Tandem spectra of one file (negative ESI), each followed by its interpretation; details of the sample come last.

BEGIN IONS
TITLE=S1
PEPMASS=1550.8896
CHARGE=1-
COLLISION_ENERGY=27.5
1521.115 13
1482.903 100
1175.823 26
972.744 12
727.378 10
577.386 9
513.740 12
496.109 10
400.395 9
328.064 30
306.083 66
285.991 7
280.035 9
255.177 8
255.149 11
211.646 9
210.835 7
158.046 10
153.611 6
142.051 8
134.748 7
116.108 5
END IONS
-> Tentatively CCCCCCCCCCCCCC=CC(O)C(COC1OC(CO)C(OC2OC(CO)C(OC3OC(CO)C(O)C(O)C3NC(C)=O)C(OC3(C(=O)O)CC(O)C(NC(=O)CO)C(C(O)C(O)CO)O3)C2O)C(O)C1O)NC(=O)CCCCCCCCCCCCCCCCCCCCCCC or a related isomer (C73H133N3O27, [M-H+HCOONa]-). This ion alone may not settle the call. Confidence 0.51. It comes off at 894 s.
Peak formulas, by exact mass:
- 285.991 C2H8NO15-
- 255.177 C18H23O-
- 255.149 C14H20N2NaO-
- 158.046 C6H8NO4-
- 142.051 C6H8NO3-
- 116.108 C6H14NO-

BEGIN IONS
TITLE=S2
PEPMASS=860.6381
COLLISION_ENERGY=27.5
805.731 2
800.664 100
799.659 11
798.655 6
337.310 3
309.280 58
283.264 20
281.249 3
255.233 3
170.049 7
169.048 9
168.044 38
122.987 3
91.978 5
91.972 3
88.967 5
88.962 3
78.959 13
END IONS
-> Ion formula probably C47H91NO10P-. Confidence 0.79. The spectrum may be mixed. It comes off at 894 s.
Peak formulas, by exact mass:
- 309.280 C20H37O2-
- 283.264 C18H35O2-
- 168.044 C4H11NO4P-
- 78.959 O3P-

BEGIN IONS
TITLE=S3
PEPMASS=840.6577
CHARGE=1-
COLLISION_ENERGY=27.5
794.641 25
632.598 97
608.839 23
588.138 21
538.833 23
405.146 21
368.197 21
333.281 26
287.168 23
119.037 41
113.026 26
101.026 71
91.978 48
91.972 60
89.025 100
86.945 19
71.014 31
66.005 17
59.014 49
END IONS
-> Ion formula probably C48H90NO10-. Confidence 0.65. It comes off at 895 s.
Peak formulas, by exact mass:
- 632.598 C41H78NO3-
- 333.281 C22H37O2-
- 119.037 C4H7O4-
- 101.026 C4H5O3-
- 89.025 C3H5O3-
- 71.014 C3H3O2-
- 59.014 C2H3O2-

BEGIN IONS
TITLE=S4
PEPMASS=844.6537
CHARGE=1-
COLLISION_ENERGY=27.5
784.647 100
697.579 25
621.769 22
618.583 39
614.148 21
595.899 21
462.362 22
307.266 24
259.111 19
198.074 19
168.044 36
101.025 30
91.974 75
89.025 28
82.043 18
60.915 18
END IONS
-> Ion formula probably C47H90NO11-. Confidence 0.71. It comes off at 895 s.
Peak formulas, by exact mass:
- 697.579 C45H77O5-
- 618.583 C40H76NO3-
- 462.362 C28H48NO4-
- 307.266 C20H35O2-
- 168.044 C8H8O4-•
- 101.025 C4H5O3-
- 89.025 C3H5O3-

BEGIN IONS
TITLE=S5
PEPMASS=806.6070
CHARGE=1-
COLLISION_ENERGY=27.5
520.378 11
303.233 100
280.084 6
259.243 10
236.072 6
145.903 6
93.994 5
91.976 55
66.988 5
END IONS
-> Ion C47H85NO7P-, likely [M-H]- of C47H86NO7P; structure open. Likely class: Glycerophospholipids. Confidence 0.81. It comes off at 895 s.
Peak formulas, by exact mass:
- 520.378 C27H55NO6P-
- 303.233 C20H31O2-
- 259.243 C19H31-
- 236.072 C15H10NO2-
- 93.994 C4NO2-

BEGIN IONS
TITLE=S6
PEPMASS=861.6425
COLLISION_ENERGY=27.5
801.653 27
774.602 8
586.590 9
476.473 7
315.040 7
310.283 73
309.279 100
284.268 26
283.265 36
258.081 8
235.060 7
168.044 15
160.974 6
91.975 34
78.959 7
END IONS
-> Likely the lipid PC 38:1 (C46H90NO8P, [M+HCOO]-). What was isolated is the M+1 isotope of that ion. Confidence 0.86. It comes off at 898 s.

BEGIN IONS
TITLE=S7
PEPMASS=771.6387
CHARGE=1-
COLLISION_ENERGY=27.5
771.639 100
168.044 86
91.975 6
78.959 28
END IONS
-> Ion C44H88N2O6P-, likely [M-H]- of C44H89N2O6P; structure open. Likely class: Sphingolipids. Confidence 0.83. It comes off at 906 s.
Peak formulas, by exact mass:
- 771.639 C44H88N2O6P- precursor
- 168.044 C4H11NO4P-
- 78.959 O3P-

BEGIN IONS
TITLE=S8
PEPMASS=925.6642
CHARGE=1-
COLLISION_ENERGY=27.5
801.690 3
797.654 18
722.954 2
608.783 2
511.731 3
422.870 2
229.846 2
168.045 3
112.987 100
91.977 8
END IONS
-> Ion formula probably C49H95N2NaO10P-. This ion alone may not settle the call. Confidence 0.67. It comes off at 906 s.
Peak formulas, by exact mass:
- 112.987 C2H2NaO4-

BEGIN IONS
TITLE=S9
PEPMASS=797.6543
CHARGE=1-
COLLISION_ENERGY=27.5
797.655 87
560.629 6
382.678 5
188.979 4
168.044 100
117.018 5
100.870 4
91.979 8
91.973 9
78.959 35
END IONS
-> Likely the lipid SM 41:2;O2 (C46H91N2O6P, [M-H]-). Confidence 0.84. It comes off at 907 s.
Peak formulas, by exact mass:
- 797.655 C46H90N2O6P- precursor
- 168.044 C4H11NO4P-
- 78.959 O3P-

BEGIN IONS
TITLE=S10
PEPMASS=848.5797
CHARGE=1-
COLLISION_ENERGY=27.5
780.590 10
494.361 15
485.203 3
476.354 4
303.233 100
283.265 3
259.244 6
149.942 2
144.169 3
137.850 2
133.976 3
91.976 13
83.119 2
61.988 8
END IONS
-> Likely the lipid PE O-40:4 (C45H84NO7P, [M-H+HCOONa]-). This ion alone may not settle the call. Confidence 0.87. It comes off at 907 s.

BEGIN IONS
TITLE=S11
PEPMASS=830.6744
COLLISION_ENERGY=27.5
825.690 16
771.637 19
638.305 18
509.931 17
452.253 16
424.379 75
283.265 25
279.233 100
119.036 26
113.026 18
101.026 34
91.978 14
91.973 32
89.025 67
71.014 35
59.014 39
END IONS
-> Likely the lipid HexCer 41:0;O4 (C47H93NO10, [M-H]-). Confidence 0.73. It comes off at 910 s.
Peak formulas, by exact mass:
- 771.637 C45H87O9-
- 452.253 C20H38NO10-
- 424.379 C26H50NO3-
- 283.265 C18H35O2-
- 279.233 C18H31O2-
- 119.036 C4H7O4-
- 113.026 C5H5O3-
- 101.026 C4H5O3-
- 89.025 C3H5O3-
- 71.014 C3H3O2-
- 59.014 C2H3O2-

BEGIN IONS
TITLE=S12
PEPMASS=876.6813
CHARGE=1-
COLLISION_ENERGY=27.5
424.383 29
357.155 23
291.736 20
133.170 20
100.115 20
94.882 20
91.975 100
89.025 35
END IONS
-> Ion formula probably C48H94NO12-. A better scan would help confirm this. Confidence 0.70. It comes off at 911 s.
Peak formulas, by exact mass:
- 424.383 C26H50NO3-
- 357.155 C17H25O8-
- 100.115 C6H14N-
- 89.025 C3H5O3-

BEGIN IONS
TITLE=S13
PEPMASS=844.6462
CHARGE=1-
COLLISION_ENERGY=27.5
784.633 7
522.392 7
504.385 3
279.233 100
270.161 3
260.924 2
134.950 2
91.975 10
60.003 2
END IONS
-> Likely the lipid PC O-38:2 (C46H90NO7P, [M+HCOO]-). Confidence 0.71. It comes off at 916 s.
Peak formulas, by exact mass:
- 522.392 C27H57NO6P-
- 279.233 C18H31O2-

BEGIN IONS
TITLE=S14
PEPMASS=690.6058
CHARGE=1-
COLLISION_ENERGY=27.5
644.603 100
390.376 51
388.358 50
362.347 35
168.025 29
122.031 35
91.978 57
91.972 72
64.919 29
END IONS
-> Ion formula probably C43H80NO5-. Confidence 0.83. It comes off at 916 s.
Peak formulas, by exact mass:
- 644.603 C42H78NO3-
- 390.376 C26H48NO-
- 388.358 C26H46NO-
- 362.347 C24H44NO-

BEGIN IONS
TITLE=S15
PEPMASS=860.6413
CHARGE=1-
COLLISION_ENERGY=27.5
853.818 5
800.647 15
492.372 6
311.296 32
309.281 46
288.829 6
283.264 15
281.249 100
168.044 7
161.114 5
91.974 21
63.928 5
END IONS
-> Ion C47H91NO10P-, likely [M+HCOO]- of C46H90NO8P; structure open. Likely class: Glycerophospholipids. Confidence 0.75. It comes off at 916 s.
Peak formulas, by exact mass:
- 492.372 C29H50NO5-
- 311.296 C20H39O2-
- 309.281 C20H37O2-
- 283.264 C18H35O2-
- 281.249 C18H33O2-
- 168.044 C4H11NO4P-

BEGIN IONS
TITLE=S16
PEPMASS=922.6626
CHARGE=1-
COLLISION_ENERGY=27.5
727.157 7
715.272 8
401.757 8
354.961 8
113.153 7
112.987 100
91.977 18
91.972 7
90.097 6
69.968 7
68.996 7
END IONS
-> Likely the lipid HexCer 42:2;O2 (C48H91NO8, [M+CF3COO]-). This ion alone may not settle the call. Confidence 0.87. It comes off at 917 s.
Peak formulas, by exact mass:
- 112.987 C2F3O2-
- 68.996 CF3-

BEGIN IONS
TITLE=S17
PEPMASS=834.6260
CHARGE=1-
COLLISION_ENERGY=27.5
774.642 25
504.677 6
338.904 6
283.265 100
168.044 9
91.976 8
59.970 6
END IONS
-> Likely the lipid PC 36:0 (C44H88NO8P, [M+HCOO]-). Confidence 0.73. It comes off at 919 s.
Peak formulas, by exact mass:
- 283.265 C18H35O2-
- 168.044 C4H11NO4P-

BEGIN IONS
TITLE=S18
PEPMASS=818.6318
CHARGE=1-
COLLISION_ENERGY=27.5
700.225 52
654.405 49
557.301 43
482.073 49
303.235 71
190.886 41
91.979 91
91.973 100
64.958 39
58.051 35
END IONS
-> Ion formula C46H89ClNO8-; adduct and structure open. This ion alone may not settle the call. Much of the strong signal is not assigned to this ion. It comes off at 925 s.

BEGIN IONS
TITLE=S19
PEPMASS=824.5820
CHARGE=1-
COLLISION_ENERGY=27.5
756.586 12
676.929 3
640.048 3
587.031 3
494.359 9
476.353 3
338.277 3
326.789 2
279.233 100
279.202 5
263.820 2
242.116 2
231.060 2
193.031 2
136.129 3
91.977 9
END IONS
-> Likely the lipid PE O-38:2 (C43H84NO7P, [M-H+HCOONa]-). This ion alone may not settle the call. Confidence 0.76. It comes off at 925 s.

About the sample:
Sample origin: Mus musculus
MS platform: Thermo Q Exactive Orbitrap
Treatment: dimethyl fumarate
Material: blood plasma
Medium: control diet
Run details: chromatography: Reversed phase; Thermo Acclaim C30 (150 x 2.1mm,3um); diet: ctrl
Study: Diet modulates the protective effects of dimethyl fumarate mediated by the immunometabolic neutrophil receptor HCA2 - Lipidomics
